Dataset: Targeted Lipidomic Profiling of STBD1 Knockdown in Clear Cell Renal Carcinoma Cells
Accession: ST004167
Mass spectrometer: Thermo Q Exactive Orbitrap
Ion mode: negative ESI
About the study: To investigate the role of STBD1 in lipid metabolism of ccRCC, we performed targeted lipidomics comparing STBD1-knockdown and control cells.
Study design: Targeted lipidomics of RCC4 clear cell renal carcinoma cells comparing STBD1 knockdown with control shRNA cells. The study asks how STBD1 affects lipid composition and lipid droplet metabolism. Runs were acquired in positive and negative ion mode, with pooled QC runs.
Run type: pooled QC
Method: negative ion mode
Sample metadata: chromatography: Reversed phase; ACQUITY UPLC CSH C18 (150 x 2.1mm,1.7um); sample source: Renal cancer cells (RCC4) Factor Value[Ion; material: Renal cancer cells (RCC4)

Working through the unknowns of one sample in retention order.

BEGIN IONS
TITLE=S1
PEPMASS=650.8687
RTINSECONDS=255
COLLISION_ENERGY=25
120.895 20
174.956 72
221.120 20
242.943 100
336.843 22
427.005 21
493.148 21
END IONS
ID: Reads as inorganic or metal-containing ion.

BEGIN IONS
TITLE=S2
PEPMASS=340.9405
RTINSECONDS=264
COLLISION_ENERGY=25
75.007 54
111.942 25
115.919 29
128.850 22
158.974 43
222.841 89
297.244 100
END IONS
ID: Reads as inorganic or metal-containing ion. This scan alone may not settle the call. The spectrum may be mixed.

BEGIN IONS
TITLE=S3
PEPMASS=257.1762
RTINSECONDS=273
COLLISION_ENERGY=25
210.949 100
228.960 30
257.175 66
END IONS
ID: Tentative composition C14H25O4-. This scan alone may not settle the call. The spectrum may be mixed.
